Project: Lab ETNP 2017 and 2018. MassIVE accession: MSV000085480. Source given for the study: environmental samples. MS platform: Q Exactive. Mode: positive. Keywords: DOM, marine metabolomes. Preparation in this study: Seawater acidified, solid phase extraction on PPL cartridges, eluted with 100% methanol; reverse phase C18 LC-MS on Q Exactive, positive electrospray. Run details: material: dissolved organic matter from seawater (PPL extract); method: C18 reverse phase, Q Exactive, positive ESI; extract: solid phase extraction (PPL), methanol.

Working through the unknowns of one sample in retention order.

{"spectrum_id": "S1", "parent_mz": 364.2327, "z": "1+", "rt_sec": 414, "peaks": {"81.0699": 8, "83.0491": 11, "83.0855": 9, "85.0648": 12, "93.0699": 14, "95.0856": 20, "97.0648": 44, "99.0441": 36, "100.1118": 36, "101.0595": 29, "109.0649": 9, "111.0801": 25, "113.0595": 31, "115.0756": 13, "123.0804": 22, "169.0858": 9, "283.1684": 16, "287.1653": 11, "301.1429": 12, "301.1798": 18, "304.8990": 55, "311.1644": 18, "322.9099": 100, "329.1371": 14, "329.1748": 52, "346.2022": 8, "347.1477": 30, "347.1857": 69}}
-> Tentative composition C17H34NO7+. Another ion of the same compound would help confirm this.

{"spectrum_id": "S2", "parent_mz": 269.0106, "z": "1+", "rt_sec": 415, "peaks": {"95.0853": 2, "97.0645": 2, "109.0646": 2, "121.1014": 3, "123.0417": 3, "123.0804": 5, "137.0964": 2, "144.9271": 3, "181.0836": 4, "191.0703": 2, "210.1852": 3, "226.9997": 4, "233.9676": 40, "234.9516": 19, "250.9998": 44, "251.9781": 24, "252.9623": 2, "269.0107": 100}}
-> Mass differences fit H2O to 250.9998.

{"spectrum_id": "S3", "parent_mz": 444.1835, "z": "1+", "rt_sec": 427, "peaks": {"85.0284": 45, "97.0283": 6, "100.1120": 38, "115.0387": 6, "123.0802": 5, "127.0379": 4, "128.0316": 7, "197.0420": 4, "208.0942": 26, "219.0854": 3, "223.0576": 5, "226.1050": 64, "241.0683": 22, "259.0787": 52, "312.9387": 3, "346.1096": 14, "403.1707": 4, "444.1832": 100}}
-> C18H31NNaO10+; most likely C18H31NO10 as [M+Na]+. No structure assigned.
Fragment ions: 85.0284 = C4H5O2+; 97.0283 = C5H5O2+; 100.1120 = C6H14N+; 115.0387 = C5H7O3+; 123.0802 = C8H11O+; 127.0379 = C6H7O3+; 128.0316 = C3H7NNaO3+; 197.0420 = C7H10NaO5+; 208.0942 = C9H15NNaO3+; 219.0854 = C9H15O6+; 223.0576 = C9H12NaO5+; 226.1050 = C9H17NNaO4+; 241.0683 = C9H14NaO6+; 259.0787 = C9H16NaO7+; 444.1832 = C18H31NNaO10+ (precursor)

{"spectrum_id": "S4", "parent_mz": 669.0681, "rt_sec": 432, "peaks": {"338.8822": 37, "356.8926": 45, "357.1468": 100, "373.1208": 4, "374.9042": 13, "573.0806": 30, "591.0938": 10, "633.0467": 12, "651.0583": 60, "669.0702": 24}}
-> Mass differences fit H2O to 651.0583, 2 H2O to 633.0467.

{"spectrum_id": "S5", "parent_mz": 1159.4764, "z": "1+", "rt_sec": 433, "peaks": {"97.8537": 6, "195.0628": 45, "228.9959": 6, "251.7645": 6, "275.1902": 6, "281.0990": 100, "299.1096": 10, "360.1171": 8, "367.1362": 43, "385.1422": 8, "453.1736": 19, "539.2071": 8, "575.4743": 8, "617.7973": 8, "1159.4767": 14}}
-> C52H80NaO27+; most likely C52H80O27 as [M+Na]+. No structure assigned. Another ion of the same compound would help confirm this.
Fragment ions: 195.0628 = C8H12NaO4+; 228.9959 = C6H6NaO8+; 281.0990 = C12H18NaO6+; 299.1096 = C12H20NaO7+; 367.1362 = C16H24NaO8+; 385.1422 = C25H21O4+; 453.1736 = C20H30NaO10+; 1159.4767 = C52H80NaO27+ (precursor)

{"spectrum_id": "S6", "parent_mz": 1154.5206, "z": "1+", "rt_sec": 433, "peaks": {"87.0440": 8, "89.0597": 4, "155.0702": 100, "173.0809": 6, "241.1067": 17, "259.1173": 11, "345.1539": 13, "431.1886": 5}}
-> C52H84NO27+; most likely C52H80O27 as [M+NH4]+. No structure assigned.
Ranked candidates for C52H80O27 [M+NH4]+: CC(O)CC(=O)OC(C)CC(=O)OC(C)CC(=O)OC(C)CC(=O)OC(C)CC(=O)OC(C)CC(=O)OC(C)CC(=O)OC(C)CC(=O)OC(C)CC(=O)OC(C)CC(=O)OC(C)CC(=O)OC(C)CC(=O)OC(C)CC(=O)O (in silico), p=19%; other, p=81%
Fragment ions: 87.0440 = C4H7O2+; 89.0597 = C4H9O2+; 155.0702 = C8H11O3+; 173.0809 = C8H13O4+; 241.1067 = C12H17O5+; 259.1173 = C12H19O6+; 345.1539 = C16H25O8+

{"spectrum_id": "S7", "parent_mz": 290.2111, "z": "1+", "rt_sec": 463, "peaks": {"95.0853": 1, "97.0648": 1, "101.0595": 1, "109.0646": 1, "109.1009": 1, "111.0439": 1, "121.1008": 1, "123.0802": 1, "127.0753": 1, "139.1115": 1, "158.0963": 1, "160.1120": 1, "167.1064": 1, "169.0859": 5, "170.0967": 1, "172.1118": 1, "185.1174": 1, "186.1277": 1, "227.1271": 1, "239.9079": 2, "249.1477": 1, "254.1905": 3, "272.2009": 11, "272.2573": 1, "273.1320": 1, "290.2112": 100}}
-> C18H28NO2+; most likely C18H27NO2 as [M+H]+. No structure assigned.
Fragment ions: 95.0853 = C7H11+; 97.0648 = C6H9O+; 101.0595 = C5H9O2+; 109.0646 = C7H9O+; 109.1009 = C8H13+; 111.0439 = C6H7O2+; 121.1008 = C9H13+; 123.0802 = C8H11O+; 127.0753 = C7H11O2+; 139.1115 = C9H15O+; 158.0963 = C11H12N+; 160.1120 = C11H14N+; 167.1064 = C10H15O2+; 172.1118 = C12H14N+; 186.1277 = C13H16N+; 254.1905 = C18H24N+ loss of 2 H2O; 272.2009 = C18H26NO+ loss of H2O; 290.2112 = C18H28NO2+ (precursor)

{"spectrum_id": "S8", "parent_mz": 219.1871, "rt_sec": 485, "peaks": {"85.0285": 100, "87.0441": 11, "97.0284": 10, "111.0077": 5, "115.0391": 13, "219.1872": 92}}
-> No confident match or formula.

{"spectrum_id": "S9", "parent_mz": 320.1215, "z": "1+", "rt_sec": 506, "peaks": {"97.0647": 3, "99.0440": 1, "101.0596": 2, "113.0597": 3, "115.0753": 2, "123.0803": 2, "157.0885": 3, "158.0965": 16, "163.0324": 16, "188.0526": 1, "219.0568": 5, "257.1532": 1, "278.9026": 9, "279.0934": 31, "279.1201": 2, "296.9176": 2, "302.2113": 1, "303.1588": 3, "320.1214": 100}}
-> Small ions: 123.0803 C8H11O+, 115.0753 C6H11O2+, 113.0597 C6H9O2+, 101.0596 C5H9O2+, 97.0647 C6H9O+.

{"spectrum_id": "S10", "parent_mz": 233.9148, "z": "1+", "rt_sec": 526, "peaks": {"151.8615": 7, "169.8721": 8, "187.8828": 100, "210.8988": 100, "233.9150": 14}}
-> Likely inorganic or metal-containing ion.

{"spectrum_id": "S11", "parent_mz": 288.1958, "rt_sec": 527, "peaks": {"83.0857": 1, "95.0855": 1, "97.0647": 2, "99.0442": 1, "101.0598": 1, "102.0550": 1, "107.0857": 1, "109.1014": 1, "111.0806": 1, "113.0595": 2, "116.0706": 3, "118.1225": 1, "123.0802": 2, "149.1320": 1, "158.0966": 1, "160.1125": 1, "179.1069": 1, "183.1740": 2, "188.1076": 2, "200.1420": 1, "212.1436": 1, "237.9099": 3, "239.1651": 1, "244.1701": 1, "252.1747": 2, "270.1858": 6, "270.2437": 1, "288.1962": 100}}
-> Tentative composition C18H26NO2+.
Fragment ions: 83.0857 = C6H11+; 95.0855 = C7H11+; 97.0647 = C6H9O+; 99.0442 = C5H7O2+; 101.0598 = C5H9O2+; 102.0550 = C4H8NO2+; 107.0857 = C8H11+; 109.1014 = C8H13+; 111.0806 = C7H11O+; 113.0595 = C6H9O2+; 116.0706 = C5H10NO2+; 118.1225 = C6H16NO+; 123.0802 = C8H11O+; 149.1320 = C11H17+; 158.0966 = C11H12N+; 160.1125 = C11H14N+; 179.1069 = C11H15O2+; 183.1740 = C12H23O+; 188.1076 = C12H14NO+; 212.1436 = C15H18N+ loss of C3H8O2; 244.1701 = C16H22NO+ loss of C2H4O; 252.1747 = C18H22N+ loss of 2 H2O; 270.1858 = C18H24NO+ loss of H2O; 288.1962 = C18H26NO2+ (precursor)

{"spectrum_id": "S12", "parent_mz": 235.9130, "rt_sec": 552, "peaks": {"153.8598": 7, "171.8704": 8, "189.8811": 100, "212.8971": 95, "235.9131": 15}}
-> Likely inorganic or metal-containing ion.

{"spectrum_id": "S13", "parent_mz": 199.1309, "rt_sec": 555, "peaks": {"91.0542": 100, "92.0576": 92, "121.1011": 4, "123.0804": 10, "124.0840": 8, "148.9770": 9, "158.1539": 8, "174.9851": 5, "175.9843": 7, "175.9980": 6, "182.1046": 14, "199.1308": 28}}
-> Composition C14H16N+; not identified further. The selected precursor is its M+1 isotope peak.

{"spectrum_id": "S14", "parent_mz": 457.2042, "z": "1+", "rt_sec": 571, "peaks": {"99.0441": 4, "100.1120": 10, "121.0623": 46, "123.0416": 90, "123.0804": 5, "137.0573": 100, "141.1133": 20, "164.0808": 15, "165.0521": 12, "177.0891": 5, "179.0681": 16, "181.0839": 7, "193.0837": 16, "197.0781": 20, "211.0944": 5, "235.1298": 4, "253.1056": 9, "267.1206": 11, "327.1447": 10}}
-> C20H34NaO10+; most likely C20H34O10 as [M+Na]+. No structure assigned.
Fragment ions: 99.0441 = C5H7O2+; 121.0623 = C6H10NaO+; 123.0416 = C5H8NaO2+; 123.0804 = C8H11O+; 137.0573 = C6H10NaO2+; 165.0521 = C7H10NaO3+; 177.0891 = C9H14NaO2+; 179.0681 = C8H12NaO3+; 181.0839 = C8H14NaO3+; 193.0837 = C9H14NaO3+; 197.0781 = C8H14NaO4+; 211.0944 = C9H16NaO4+; 235.1298 = C12H20NaO3+; 267.1206 = C12H20NaO5+

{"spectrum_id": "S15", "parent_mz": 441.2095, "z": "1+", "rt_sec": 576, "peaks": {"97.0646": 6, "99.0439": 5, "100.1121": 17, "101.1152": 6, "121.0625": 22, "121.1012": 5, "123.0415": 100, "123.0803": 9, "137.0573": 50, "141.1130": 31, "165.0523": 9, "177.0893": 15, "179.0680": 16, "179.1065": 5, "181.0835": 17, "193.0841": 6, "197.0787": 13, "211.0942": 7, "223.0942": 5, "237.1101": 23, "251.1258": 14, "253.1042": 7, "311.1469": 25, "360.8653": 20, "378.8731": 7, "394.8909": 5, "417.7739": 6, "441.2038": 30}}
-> C20H34NaO9+; most likely C20H34O9 as [M+Na]+. No structure assigned.
Fragment ions: 97.0646 = C6H9O+; 99.0439 = C5H7O2+; 121.0625 = C6H10NaO+; 121.1012 = C9H13+; 123.0415 = C5H8NaO2+; 123.0803 = C8H11O+; 137.0573 = C6H10NaO2+; 165.0523 = C7H10NaO3+; 177.0893 = C9H14NaO2+; 179.0680 = C8H12NaO3+; 179.1065 = C11H15O2+; 181.0835 = C8H14NaO3+; 193.0841 = C9H14NaO3+; 197.0787 = C8H14NaO4+; 211.0942 = C9H16NaO4+; 223.0942 = C10H16NaO4+; 237.1101 = C11H18NaO4+; 251.1258 = C12H20NaO4+; 253.1042 = C11H18NaO5+; 311.1469 = C14H24NaO6+
